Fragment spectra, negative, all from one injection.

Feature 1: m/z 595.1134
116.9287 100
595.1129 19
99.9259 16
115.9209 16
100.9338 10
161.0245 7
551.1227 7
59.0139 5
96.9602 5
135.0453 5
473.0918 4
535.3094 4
Reads as inorganic or metal-containing ion. Estimated probability 0.80. CE 27.5.

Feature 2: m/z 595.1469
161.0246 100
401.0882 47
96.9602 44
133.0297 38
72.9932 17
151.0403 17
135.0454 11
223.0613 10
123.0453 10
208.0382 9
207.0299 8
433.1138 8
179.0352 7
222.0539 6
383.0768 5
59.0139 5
Best ion formula, uncertain: C30H27O13-. Estimated probability 0.58. CE 27.5.
Peak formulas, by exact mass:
- 59.0139: C2H3O2-
- 72.9932: C2HO3-
- 123.0453: C7H7O2-
- 133.0297: C8H5O2-
- 135.0454: C8H7O2-
- 151.0403: C8H7O3-
- 161.0246: C9H5O3-
- 179.0352: C9H7O4-
- 207.0299: C10H7O5-
- 223.0613: C11H11O5-
- 383.0768: C20H15O8-
- 401.0882: C20H17O9-
- 433.1138: C21H21O10-

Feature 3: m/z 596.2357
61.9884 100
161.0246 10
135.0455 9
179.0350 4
Ranked ion formulas (unconfirmed): C28H38NO13- 0.72. If C28H38NO13-: main product ions: 179.0350 C9H7O4-, 161.0246 C9H5O3-, 135.0455 C8H7O2-. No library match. CE 27.5.

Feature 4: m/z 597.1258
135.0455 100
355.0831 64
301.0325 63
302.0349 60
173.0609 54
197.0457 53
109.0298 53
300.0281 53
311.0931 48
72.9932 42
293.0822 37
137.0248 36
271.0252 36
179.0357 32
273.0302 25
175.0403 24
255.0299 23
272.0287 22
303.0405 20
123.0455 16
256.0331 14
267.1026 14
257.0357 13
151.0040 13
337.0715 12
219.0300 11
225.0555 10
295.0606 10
Small ions: 123.0455 C7H7O2-, 109.0298 C6H5O2-, 72.9932 C2HO3-. Formula: undetermined. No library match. CE 27.5.

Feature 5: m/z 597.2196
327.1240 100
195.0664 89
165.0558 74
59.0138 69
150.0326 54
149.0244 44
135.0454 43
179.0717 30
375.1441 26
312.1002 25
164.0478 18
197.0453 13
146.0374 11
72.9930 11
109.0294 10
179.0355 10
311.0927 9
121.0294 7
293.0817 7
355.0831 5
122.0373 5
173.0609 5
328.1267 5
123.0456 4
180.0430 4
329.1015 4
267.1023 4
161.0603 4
Tentatively Citrusin A, COc1cc(C=CCO)ccc1OC(CO)C(O)c1ccc(OC2OC(CO)C(O)C(O)C2O)c(OC)c1 or a related isomer (C26H34O12, [M+CH3COO]-). Likely class: Lignan glycosides. Estimated probability 0.51. CE 27.5.
Peak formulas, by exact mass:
- 59.0138: C2H3O2-
- 72.9930: C2HO3-
- 109.0294: C6H5O2-
- 121.0294: C7H5O2-
- 123.0456: C7H7O2-
- 135.0454: C8H7O2-
- 146.0374: C9H6O2-•
- 149.0244: C8H5O3-
- 150.0326: C8H6O3-•
- 161.0603: C10H9O2-
- 164.0478: C9H8O3-•
- 165.0558: C9H9O3-
- 173.0609: C11H9O2-
- 179.0355: C9H7O4-
- 179.0717: C10H11O3-
- 195.0664: C10H11O4-
- 197.0453: C9H9O5-
- 267.1023: C17H15O3-
- 293.0817: C18H13O4-
- 311.0927: C18H15O5-
- 312.1002: C18H16O5-•
- 327.1240: C19H19O5-
Structure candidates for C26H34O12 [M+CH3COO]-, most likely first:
- Citrusin A, COc1cc(C=CCO)ccc1OC(CO)C(O)c1ccc(OC2OC(CO)C(O)C(O)C2O)c(OC)c1 (0.51)
- COc1ccc(C=CCO)cc1OC(CO)C(O)c1ccc(OC2OC(CO)C(O)C(O)C2O)c(OC)c1 (0.08)
- COc1cc(C(O)C(CO)Oc2ccc(C=CCOC3OC(CO)C(O)C(O)C3O)cc2OC)ccc1O (0.03)
- other (0.38)

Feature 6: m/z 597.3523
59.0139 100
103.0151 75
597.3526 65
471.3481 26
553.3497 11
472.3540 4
Small ions: 59.0139 C2H3O2-. Ranked ion formulas (unconfirmed): C29H49N4O9- 0.10. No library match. CE 27.5.

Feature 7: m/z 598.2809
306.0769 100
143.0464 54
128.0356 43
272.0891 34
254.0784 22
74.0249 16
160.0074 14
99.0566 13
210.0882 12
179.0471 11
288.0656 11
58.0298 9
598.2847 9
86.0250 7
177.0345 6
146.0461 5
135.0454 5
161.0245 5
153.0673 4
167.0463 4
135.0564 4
Likely formula C28H45N3O9S ([M-H]-, ion C28H44N3O9S-). Likely class: Carboxylic acids and derivatives. Estimated probability 0.71. CE 27.5.
Peak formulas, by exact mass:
- 58.0298: C2H4NO-
- 74.0249: C2H4NO2-
- 86.0250: C3H4NO2-
- 99.0566: C4H7N2O-
- 128.0356: C5H6NO3-
- 135.0454: C8H7O2-
- 135.0564: C7H7N2O-
- 143.0464: C5H7N2O3-
- 146.0461: C5H8NO4-
- 153.0673: C7H9N2O2-
- 160.0074: C5H6NO3S-
- 161.0245: C9H5O3-
- 167.0463: C7H7N2O3-
- 179.0471: C8H7N2O3-
- 210.0882: C9H12N3O3-
- 254.0784: C10H12N3O5-
- 272.0891: C10H14N3O6-
- 288.0656: C10H14N3O5S-
- 598.2847: C28H44N3O9S- (precursor)

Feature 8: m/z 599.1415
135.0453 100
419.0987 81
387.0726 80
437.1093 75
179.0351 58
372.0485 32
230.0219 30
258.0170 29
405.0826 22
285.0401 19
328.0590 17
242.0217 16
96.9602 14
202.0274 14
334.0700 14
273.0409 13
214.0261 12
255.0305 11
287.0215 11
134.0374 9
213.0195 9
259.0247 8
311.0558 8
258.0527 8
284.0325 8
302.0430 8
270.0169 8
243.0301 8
Best ion formula, uncertain: C29H27O14-. Estimated probability 0.58. CE 27.5.
Peak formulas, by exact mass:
- 135.0453: C8H7O2-
- 179.0351: C9H7O4-
- 202.0274: C11H6O4-•
- 243.0301: C13H7O5-
- 259.0247: C13H7O6-
- 273.0409: C14H9O6-
- 285.0401: C15H9O6-
- 311.0558: C17H11O6-
- 328.0590: C17H12O7-•
- 334.0700: C16H14O8-•
- 372.0485: C18H12O9-•
- 387.0726: C19H15O9-
- 405.0826: C19H17O10-
- 419.0987: C20H19O10-
- 437.1093: C20H21O11-

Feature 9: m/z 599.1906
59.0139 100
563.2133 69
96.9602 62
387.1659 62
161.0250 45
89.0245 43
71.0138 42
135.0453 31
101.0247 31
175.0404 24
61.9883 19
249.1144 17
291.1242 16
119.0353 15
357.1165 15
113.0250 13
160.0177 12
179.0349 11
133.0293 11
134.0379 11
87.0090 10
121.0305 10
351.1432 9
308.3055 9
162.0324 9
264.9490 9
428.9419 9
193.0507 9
Best ion formula, uncertain: C28H36ClO12-. Estimated probability 0.84. CE 27.5.
Peak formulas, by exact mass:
- 59.0139: C2H3O2-
- 71.0138: C3H3O2-
- 87.0090: C3H3O3-
- 89.0245: C3H5O3-
- 101.0247: C4H5O3-
- 113.0250: C5H5O3-
- 119.0353: C4H7O4-
- 121.0305: C7H5O2-
- 133.0293: C8H5O2-
- 134.0379: C8H6O2-•
- 135.0453: C8H7O2-
- 161.0250: C9H5O3-
- 175.0404: C10H7O3-
- 179.0349: C9H7O4-
- 193.0507: C10H9O4-
- 249.1144: C14H17O4-
- 291.1242: C16H19O5-
- 387.1659: C18H27O9-
- 563.2133: C28H35O12- (loss of HCl)

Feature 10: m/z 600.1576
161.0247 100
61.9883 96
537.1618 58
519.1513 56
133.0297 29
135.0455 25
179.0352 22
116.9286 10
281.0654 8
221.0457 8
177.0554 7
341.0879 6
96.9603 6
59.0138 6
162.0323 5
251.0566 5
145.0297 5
Ranked ion formulas (unconfirmed): C25H30NO16- 0.88; C26H34NO11S2- 0.10. If C25H30NO16-: main product ions: 341.0879 C15H17O9-, 251.0566 C12H11O6-, 221.0457 C11H9O5-, 179.0352 C9H7O4-, 177.0554 C10H9O3-, 161.0247 C9H5O3-, 145.0297 C9H5O2-, 135.0455 C8H7O2-, 133.0297 C8H5O2-, 59.0138 C2H3O2-. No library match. CE 27.5.

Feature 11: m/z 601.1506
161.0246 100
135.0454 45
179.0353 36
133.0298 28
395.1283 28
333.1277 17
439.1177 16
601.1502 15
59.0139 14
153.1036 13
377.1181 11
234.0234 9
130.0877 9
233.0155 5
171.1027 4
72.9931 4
Small ions: 153.1036 C8H13N2O-, 130.0877 C6H12NO2-, 59.0139 C2H3O2-. Formula: undetermined. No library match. CE 27.5.

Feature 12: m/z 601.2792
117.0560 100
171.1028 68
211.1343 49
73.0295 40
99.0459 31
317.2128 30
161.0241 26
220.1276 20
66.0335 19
Small ions: 171.1028 C9H15O3-, 117.0560 C5H9O3-, 73.0295 C3H5O2-. Ranked ion formulas (unconfirmed): C36H41O8- 0.16. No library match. CE 27.5.

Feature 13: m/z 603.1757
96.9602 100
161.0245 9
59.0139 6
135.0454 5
Ranked ion formulas (unconfirmed): C26H35O14S- 0.87. If C26H35O14S-: fragments: 161.0245 C9H5O3-, 135.0454 C8H7O2-, 96.9602 HO4S-, 59.0139 C2H3O2-. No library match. CE 27.5.

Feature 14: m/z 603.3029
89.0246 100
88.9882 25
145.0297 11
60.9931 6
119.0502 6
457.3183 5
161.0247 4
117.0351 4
Small ions: 89.0246 C3H5O3-. Often a marker: 89.0246 (lactate); isomers are possible. Ranked ion formulas (unconfirmed): C30H43N4O9- 0.09. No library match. CE 27.5.

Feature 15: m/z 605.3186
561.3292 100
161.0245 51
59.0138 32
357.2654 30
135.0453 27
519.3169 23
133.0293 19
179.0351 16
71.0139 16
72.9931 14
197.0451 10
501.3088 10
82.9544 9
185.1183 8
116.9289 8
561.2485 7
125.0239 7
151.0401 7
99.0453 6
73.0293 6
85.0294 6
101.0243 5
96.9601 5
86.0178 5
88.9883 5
Losses from the precursor: CO2 to 561.3292. Ranked ion formulas (unconfirmed): C29H49O13- 0.81; C30H45N4O9- 0.18. If C29H49O13-: fragments: 561.3292 C28H49O11-, 519.3169 C26H47O10-, 501.3088 C26H45O9-, 357.2654 C20H37O5-, 197.0451 C9H9O5-, 185.1183 C10H17O3-, 179.0351 C9H7O4-, 161.0245 C9H5O3-, 151.0401 C8H7O3-, 135.0453 C8H7O2-, 133.0293 C8H5O2-, 125.0239 C6H5O3-, 101.0243 C4H5O3-, 99.0453 C5H7O2-, 88.9883 C2HO4-, 85.0294 C4H5O2-, 73.0293 C3H5O2-, 72.9931 C2HO3-, 71.0139 C3H3O2-, 59.0138 C2H3O2-. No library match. CE 27.5.

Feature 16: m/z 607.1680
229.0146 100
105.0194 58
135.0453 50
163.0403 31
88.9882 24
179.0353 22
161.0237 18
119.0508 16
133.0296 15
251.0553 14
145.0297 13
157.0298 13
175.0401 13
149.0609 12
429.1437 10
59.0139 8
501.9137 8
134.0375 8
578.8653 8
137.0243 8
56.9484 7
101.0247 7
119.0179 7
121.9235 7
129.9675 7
Best ion formula, uncertain: C28H31O15-. Estimated probability 0.58. CE 27.5.
Peak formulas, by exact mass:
- 59.0139: C2H3O2-
- 88.9882: C2HO4-
- 101.0247: C4H5O3-
- 105.0194: C3H5O4-
- 119.0508: C8H7O-
- 133.0296: C8H5O2-
- 135.0453: C8H7O2-
- 137.0243: C7H5O3-
- 145.0297: C9H5O2-
- 149.0609: C9H9O2-
- 161.0237: C9H5O3-
- 163.0403: C9H7O3-
- 175.0401: C10H7O3-
- 179.0353: C9H7O4-

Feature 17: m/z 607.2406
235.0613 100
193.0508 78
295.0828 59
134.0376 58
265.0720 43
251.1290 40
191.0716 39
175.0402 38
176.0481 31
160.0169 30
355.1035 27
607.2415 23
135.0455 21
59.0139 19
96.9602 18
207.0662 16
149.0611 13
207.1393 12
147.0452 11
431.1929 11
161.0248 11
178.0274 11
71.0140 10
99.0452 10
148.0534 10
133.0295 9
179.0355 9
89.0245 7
Best ion formula, uncertain: C30H39O13-. Estimated probability 0.79. CE 27.5.
Peak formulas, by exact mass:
- 59.0139: C2H3O2-
- 71.0140: C3H3O2-
- 89.0245: C3H5O3-
- 99.0452: C5H7O2-
- 133.0295: C8H5O2-
- 134.0376: C8H6O2-•
- 135.0455: C8H7O2-
- 147.0452: C9H7O2-
- 149.0611: C9H9O2-
- 161.0248: C9H5O3-
- 175.0402: C10H7O3-
- 176.0481: C10H8O3-•
- 178.0274: C9H6O4-•
- 179.0355: C9H7O4-
- 191.0716: C11H11O3-
- 193.0508: C10H9O4-
- 207.0662: C11H11O4-
- 207.1393: C13H19O2-
- 235.0613: C12H11O5-
- 251.1290: C14H19O4-
- 265.0720: C13H13O6-
- 295.0828: C14H15O7-
- 355.1035: C16H19O9-
- 431.1929: C20H31O10-
- 607.2415: C30H39O13- (precursor)

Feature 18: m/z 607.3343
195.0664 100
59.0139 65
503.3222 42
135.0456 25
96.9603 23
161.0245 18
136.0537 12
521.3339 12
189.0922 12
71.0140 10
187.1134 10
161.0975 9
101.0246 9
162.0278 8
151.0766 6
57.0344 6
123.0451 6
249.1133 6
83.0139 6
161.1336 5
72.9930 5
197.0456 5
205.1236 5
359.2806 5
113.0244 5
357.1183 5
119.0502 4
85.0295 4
Losses from the precursor: C3H2O3 to 521.3339. Small ions: 161.1336 C12H17-, 123.0451 C7H7O2-, 101.0246 C4H5O3-, 83.0139 C4H3O2-, 72.9930 C2HO3-, 71.0140 C3H3O2-, 59.0139 C2H3O2-, 57.0344 C3H5O-. Ranked ion formulas (unconfirmed): C30H47N4O9- 0.16. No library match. CE 27.5.

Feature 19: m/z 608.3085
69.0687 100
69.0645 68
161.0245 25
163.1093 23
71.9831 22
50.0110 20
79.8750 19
Best ion formula, uncertain: C32H42N5O7-. Much of the strong signal is not assigned to this ion. CE 27.5.
